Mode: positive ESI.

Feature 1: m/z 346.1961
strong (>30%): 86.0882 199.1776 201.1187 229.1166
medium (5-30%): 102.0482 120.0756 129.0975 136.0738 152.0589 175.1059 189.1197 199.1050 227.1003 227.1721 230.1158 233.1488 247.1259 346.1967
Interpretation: Likely formula C15H27N3O6 ([M+H]+, ion C15H28N3O6+). tR 1.3 min.

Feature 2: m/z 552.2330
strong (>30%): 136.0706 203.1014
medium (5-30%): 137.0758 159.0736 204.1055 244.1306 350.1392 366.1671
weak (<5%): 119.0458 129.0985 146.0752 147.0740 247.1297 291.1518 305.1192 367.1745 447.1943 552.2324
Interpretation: Tentatively CC(NC(=O)C(N)CC(=O)O)C(=O)NC(Cc1ccc(O)cc1)C(=O)N1CCCC1C(=O)NC(CO)C(=O)O or a related isomer (C24H33N5O10, [M+H]+). Class: Polypeptides. Confidence 0.52. tR 0.9 min.
Possible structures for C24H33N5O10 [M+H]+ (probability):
- CC(NC(=O)C(N)CC(=O)O)C(=O)NC(Cc1ccc(O)cc1)C(=O)N1CCCC1C(=O)NC(CO)C(=O)O: 0.52
- none of these: 0.48
Fragment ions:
- m/z 119.0458 C3H7N2O3+
- m/z 136.0706 C3H10N3O3+
- m/z 203.1014 C8H15N2O4+
- m/z 305.1192 C8H21N2O10+
- m/z 350.1392 C21H20NO4+
- m/z 552.2324 precursor

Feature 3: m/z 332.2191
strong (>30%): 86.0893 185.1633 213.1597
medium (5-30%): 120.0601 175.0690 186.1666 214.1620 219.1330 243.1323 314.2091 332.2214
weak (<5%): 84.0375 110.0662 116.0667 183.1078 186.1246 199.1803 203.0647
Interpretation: Likely formula C15H29N3O5 ([M+H]+, ion C15H30N3O5+). Confidence 0.85. tR 0.7 min.
Possible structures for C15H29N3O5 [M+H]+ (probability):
- Leu-Val-Thr, CC(C)CC(N)C(=O)NC(C(=O)NC(C(=O)O)C(C)O)C(C)C: 0.15
- Ile-Val-Thr, CCC(C)C(N)C(=O)NC(C(=O)NC(C(=O)O)C(C)O)C(C)C: 0.08
- none of these: 0.77
Fragment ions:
- m/z 185.1633 C10H21N2O+
- m/z 203.0647 C7H11N2O5+
- m/z 213.1597 C11H21N2O2+
- m/z 219.1330 C9H19N2O4+
- m/z 243.1323 C11H19N2O4+

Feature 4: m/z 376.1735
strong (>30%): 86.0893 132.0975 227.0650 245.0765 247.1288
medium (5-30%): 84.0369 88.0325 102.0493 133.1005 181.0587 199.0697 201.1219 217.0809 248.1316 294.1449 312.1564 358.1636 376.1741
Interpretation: Likely formula C15H25N3O8 ([M+H]+, ion C15H26N3O8+). A better scan would help confirm this. Confidence 0.83. tR 0.8 min.
Fragment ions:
- m/z 199.0697 C8H11N2O4+
- m/z 201.1219 C9H17N2O3+
- m/z 217.0809 C8H13N2O5+
- m/z 227.0650 C9H11N2O5+
- m/z 245.0765 C9H13N2O6+
- m/z 247.1288 C10H19N2O5+
- m/z 294.1449 C14H20N3O4+
- m/z 312.1564 C14H22N3O5+
- m/z 376.1741 precursor

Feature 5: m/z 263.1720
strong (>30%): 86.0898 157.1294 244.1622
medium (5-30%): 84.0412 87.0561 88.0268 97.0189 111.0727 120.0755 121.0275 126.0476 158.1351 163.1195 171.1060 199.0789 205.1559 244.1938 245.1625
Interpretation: Small ions: 87.0561 C3H7N2O+. No confident formula. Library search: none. tR 1.2 min.

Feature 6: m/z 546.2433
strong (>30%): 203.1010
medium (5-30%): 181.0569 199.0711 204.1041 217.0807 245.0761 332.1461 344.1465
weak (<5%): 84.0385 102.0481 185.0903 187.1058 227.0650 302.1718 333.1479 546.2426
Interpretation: Best ion formula, uncertain: C22H36N5O11+. A better scan would help confirm this. Confidence 0.68. tR 0.7 min.
Fragment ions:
- m/z 199.0711 C8H11N2O4+
- m/z 203.1010 C8H15N2O4+
- m/z 217.0807 C8H13N2O5+
- m/z 245.0761 C9H13N2O6+
- m/z 546.2426 precursor

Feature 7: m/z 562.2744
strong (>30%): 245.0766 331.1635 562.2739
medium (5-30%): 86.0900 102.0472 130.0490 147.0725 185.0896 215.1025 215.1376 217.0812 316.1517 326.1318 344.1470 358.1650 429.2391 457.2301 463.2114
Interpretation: Small ions: 130.0490 C5H8NO3+. No confident formula. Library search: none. tR 1.0 min.

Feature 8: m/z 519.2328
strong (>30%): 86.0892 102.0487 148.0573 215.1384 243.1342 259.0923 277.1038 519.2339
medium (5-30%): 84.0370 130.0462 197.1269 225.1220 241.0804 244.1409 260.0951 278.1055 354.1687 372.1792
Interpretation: Likely formula C21H34N4O11 ([M+H]+, ion C21H35N4O11+). A better scan would help confirm this. Confidence 0.82. tR 0.7 min.
Fragment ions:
- m/z 197.1269 C10H17N2O2+
- m/z 215.1384 C10H19N2O3+
- m/z 225.1220 C11H17N2O3+
- m/z 241.0804 C10H13N2O5+
- m/z 243.1342 C11H19N2O4+
- m/z 259.0923 C10H15N2O6+
- m/z 277.1038 C10H17N2O7+
- m/z 519.2339 precursor

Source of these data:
Organism listed for the study: Homo sapiens
Instrument: maXis
Run details: extract: SPE, 100% methanol elution; material: culture supernatant; medium: tryptic soy broth; method: C18 reverse phase, positive ESI, maXis Impact HD; strain: Eubacterium infirmum F0142; setting: aerobic
Study: HMP cultures full set
